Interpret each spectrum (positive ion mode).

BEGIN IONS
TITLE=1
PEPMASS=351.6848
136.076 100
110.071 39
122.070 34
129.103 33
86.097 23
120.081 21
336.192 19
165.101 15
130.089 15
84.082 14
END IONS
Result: Small ions: 86.097 C5H12N+, 84.082 C5H10N+. No confident formula. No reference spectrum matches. RT = 149 s

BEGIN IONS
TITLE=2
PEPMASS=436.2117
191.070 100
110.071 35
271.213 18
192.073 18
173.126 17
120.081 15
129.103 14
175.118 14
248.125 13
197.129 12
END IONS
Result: No confident formula. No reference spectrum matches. RT = 150 s

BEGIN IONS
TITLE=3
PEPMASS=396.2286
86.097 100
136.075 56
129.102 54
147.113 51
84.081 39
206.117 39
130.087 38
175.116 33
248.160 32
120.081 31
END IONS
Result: Small ions: 86.097 C5H12N+, 84.081 C5H10N+. No confident formula. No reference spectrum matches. RT = 154 s

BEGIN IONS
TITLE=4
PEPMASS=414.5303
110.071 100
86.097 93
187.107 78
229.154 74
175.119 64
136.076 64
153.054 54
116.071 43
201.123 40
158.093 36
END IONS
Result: Small ions: 116.071 C5H10NO2+, 86.097 C5H12N+. No confident formula. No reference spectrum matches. RT = 154 s

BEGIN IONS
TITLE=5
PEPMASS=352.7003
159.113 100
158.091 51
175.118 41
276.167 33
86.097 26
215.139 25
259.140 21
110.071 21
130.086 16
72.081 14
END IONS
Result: Small ions: 86.097 C5H12N+, 72.081 C4H10N+. No confident formula. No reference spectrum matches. RT = 156 s

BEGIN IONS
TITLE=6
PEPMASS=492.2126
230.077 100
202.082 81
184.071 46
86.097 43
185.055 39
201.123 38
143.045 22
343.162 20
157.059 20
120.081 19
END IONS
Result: Small ions: 86.097 C5H12N+. No confident formula. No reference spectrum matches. RT = 166 s

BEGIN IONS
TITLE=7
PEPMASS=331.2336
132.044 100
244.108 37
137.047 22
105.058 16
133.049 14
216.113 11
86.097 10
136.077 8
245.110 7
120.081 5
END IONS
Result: Small ions: 86.097 C5H12N+. No confident formula. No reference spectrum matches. RT = 168 s

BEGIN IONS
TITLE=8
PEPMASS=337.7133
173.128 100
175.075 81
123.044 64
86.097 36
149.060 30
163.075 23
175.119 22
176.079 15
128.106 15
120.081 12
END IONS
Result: Small ions: 120.081 C8H10N+, 86.097 C5H12N+. No confident formula. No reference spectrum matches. RT = 181 s

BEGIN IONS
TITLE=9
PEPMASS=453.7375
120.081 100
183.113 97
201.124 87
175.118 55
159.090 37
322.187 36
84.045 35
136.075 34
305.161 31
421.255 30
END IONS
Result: Small ions: 84.045 C4H6NO+. No confident formula. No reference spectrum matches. RT = 183 s

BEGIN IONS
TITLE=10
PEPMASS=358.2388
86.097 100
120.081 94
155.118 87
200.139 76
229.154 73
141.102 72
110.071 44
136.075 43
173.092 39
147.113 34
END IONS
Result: Ion formula probably C22H32NO3+. This spectrum alone may not be enough to confirm it. Some main peaks are unassigned, so the spectrum may be mixed. RT = 184 s

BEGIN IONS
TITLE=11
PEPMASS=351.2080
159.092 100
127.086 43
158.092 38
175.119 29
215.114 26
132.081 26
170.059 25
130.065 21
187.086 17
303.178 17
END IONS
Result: No confident formula. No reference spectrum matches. RT = 191 s

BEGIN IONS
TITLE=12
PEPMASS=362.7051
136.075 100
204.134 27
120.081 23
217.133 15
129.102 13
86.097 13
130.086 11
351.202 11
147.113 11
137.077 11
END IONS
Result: Small ions: 120.081 C8H10N+, 86.097 C5H12N+. No confident formula. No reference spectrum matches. RT = 201 s

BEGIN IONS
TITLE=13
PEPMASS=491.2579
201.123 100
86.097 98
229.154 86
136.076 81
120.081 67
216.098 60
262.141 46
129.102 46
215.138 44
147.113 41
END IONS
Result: C21H39N4O7S+; most likely C21H38N4O7S as [M+H]+. No structure assigned. Likely class: Carboxylic acids and derivatives. A better scan would help confirm this. RT = 205 s.
Peak assignments: m/z 229.154 C11H21N2O3+; m/z 216.098 C8H14N3O4+; m/z 215.138 C10H19N2O3+; m/z 201.123 C9H17N2O3+; m/z 147.113 C6H15N2O2+; m/z 136.076 C8H10NO+; m/z 129.102 C6H13N2O+; m/z 120.081 C8H10N+; m/z 86.097 C5H12N+

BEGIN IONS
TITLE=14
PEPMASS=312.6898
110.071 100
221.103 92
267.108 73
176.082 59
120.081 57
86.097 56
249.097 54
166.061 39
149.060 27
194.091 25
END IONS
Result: Small ions: 86.097 C5H12N+. No confident formula. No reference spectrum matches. RT = 207 s

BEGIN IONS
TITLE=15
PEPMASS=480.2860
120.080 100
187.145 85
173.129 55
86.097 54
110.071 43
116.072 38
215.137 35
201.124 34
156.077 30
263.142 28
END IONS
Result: Small ions: 116.072 C5H10NO2+, 86.097 C5H12N+. Formula candidates: C28H38N3O4+ (100% of fragment height). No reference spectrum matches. RT = 224 s

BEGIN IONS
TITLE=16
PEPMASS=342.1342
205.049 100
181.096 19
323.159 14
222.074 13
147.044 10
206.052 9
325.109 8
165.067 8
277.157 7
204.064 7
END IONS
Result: Ion formula probably C19H20NO5+. RT = 227 s.
Peak assignments: m/z 325.109 C19H17O5+; m/z 222.074 C11H12NO4+; m/z 205.049 C11H9O4+; m/z 204.064 C11H10NO3+; m/z 147.044 C9H7O2+

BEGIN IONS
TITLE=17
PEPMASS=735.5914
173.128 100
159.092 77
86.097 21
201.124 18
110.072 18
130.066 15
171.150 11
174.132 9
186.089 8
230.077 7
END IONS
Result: Small ions: 130.066 C9H8N+, 86.097 C5H12N+. Formula candidates: C43H79N2O7+ (92% of fragment height). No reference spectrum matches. RT = 258 s

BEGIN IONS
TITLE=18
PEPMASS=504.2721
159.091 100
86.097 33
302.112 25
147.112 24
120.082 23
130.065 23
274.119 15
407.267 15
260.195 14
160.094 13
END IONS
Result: Small ions: 147.112 C6H15N2O2+, 86.097 C5H12N+. No confident formula. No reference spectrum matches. RT = 263 s

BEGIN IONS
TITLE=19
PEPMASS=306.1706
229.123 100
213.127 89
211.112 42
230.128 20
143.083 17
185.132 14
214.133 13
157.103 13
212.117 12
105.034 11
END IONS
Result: C17H24NO4+; most likely C17H20O4 as [M+NH4]+. No structure assigned. RT = 265 s.
Peak assignments: m/z 229.123 C15H17O2+; m/z 213.127 C15H17O+; m/z 211.112 C15H15O+; m/z 185.132 C14H17+; m/z 105.034 C7H5O+

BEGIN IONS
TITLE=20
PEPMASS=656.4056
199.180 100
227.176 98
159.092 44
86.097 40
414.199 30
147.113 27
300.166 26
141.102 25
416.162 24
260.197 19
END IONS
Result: Small ions: 86.097 C5H12N+. No confident formula. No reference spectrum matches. RT = 270 s

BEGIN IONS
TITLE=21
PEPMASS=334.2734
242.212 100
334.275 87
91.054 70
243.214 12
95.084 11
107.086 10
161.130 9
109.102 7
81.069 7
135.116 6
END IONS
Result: C21H36NO2+; most likely C21H36NO2 as [M]+. No structure assigned. RT = 289 s.
Peak assignments: m/z 334.275 C21H36NO2+ precursor; m/z 242.212 C14H28NO2+; m/z 135.116 C10H15+; m/z 109.102 C8H13+; m/z 107.086 C8H11+; m/z 95.084 C7H11+; m/z 91.054 C7H7+; m/z 81.069 C6H9+
Chance of each structure for C21H36NO2 [M]+: C[N+](C)(CCCCCCCCCCCC(=O)O)Cc1ccccc1 (in silico): 21%; something else: 79%

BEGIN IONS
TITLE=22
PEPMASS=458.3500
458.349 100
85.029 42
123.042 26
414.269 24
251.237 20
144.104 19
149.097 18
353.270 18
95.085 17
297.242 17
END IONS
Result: C25H48NO6+; most likely C25H47NO6 as [M+H]+. No structure assigned. A better scan would help confirm this. RT = 348 s.
Peak assignments: m/z 458.349 C25H48NO6+ precursor; m/z 353.270 C21H37O4+; m/z 297.242 C18H33O3+; m/z 251.237 C17H31O+; m/z 149.097 C10H13O+; m/z 95.085 C7H11+; m/z 85.029 C4H5O2+

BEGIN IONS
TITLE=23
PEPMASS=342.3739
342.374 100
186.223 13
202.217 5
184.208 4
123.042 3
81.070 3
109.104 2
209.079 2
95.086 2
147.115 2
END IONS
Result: Ion formula probably C22H48NO+. RT = 359 s.
Peak assignments: m/z 342.374 C22H48NO+ precursor; m/z 202.217 C12H28NO+; m/z 186.223 C12H28N+; m/z 95.086 C7H11+; m/z 81.070 C6H9+
Chance of each structure for C22H48NO [M]+: decyl-(2-hydroxydecyl)-dimethylazanium, CCCCCCCCCC[N+](C)(C)CC(O)CCCCCCCC: 11%; decyl-dimethyl-(nonoxymethyl)azanium, CCCCCCCCCC[N+](C)(C)COCCCCCCCCC: 6%; something else: 83%

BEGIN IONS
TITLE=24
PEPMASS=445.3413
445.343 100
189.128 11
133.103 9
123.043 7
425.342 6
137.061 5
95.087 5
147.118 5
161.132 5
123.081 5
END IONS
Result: Small ions: 95.087 C7H11+. No confident formula. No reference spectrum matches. RT = 388 s

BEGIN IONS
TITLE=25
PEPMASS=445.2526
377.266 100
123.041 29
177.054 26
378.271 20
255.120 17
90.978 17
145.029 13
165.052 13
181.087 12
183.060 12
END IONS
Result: No confident formula. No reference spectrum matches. RT = 459 s

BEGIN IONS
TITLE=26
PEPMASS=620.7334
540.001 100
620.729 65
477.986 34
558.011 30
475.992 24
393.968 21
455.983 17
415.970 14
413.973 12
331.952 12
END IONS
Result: Likely inorganic or metal-containing ion. RT = 510 s

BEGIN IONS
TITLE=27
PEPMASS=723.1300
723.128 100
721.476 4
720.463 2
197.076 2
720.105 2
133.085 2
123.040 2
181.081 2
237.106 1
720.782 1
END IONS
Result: No confident formula. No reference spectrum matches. RT = 533 s

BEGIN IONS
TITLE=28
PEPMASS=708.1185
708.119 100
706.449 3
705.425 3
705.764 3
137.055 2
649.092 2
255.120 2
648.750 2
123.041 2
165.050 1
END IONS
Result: No confident formula. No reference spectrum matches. RT = 535 s

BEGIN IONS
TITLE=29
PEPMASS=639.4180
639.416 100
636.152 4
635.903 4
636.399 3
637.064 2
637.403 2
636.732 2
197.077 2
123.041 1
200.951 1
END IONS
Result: No confident formula. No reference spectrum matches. RT = 553 s

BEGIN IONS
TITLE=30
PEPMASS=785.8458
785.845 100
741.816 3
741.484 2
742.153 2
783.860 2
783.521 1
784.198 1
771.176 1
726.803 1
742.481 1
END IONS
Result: No confident formula. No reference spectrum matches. RT = 575 s

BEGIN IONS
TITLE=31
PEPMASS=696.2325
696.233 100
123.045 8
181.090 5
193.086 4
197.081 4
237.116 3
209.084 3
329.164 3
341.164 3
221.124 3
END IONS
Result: Formula candidates: C28H42NO19+ (87% of fragment height). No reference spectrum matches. RT = 711 s

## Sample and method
Source: Mus musculus
Mass spectrometer: maXis
Preparation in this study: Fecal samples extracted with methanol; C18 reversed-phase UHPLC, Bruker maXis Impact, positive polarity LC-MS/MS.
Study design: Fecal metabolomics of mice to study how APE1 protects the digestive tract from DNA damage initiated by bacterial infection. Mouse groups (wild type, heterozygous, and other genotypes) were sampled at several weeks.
Extract: methanol
Method: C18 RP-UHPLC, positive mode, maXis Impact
Material: feces
Title: SEED Mouse Fecal
Accession: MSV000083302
